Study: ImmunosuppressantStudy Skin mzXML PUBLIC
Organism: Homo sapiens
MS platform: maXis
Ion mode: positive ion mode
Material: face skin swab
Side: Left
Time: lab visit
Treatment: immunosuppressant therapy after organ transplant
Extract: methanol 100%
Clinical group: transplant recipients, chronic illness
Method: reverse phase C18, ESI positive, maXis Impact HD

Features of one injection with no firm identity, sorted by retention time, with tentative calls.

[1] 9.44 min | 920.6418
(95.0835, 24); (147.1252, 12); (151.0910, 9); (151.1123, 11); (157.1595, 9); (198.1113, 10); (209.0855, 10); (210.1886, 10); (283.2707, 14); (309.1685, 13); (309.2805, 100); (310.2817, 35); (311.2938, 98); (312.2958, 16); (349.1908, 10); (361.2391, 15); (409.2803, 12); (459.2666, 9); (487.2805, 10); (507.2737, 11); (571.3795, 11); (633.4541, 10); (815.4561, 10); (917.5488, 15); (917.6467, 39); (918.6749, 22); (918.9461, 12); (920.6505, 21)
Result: Fragments with one fitting formula: 157.1595 C10H21O+, 151.1123 C10H15O+.

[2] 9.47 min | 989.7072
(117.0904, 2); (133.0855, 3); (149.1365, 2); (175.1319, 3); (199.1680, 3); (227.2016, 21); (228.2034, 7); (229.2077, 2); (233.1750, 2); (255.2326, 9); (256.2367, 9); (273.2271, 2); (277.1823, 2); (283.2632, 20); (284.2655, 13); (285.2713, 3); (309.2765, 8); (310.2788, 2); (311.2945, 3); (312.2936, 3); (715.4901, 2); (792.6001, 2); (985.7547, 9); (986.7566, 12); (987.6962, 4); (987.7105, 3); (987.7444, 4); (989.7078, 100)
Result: Tentative composition C52H102NaO15+. Another ion of the same compound would help confirm this.

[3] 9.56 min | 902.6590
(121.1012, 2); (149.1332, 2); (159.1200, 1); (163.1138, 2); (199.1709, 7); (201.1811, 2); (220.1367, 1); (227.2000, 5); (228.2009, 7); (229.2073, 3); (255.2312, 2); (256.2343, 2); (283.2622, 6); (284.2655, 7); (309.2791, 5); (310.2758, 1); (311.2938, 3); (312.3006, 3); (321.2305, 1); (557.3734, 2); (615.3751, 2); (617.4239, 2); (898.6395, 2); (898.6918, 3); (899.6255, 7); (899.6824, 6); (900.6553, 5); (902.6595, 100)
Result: Fragments with one fitting formula: 149.1332 C11H17+, 121.1012 C9H13+.

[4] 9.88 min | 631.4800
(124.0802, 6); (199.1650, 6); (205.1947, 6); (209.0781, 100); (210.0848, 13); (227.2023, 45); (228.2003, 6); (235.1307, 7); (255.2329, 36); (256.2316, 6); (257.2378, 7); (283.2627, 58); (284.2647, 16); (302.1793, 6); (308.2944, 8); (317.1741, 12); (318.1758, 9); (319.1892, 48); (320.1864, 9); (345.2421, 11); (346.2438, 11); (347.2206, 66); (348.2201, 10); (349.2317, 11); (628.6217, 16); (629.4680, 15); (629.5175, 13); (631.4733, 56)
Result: Candidate ion formulas, none certain: C34H68N2O6P+ (score 0.15, explains 81%).

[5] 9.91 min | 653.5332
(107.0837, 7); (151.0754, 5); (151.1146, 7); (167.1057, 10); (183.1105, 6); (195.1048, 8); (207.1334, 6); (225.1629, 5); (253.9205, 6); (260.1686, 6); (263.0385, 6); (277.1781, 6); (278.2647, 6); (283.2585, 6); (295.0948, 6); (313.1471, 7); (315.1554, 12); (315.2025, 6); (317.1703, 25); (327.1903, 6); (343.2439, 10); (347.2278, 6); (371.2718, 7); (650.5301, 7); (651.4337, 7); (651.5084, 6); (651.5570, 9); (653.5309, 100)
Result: No annotation.
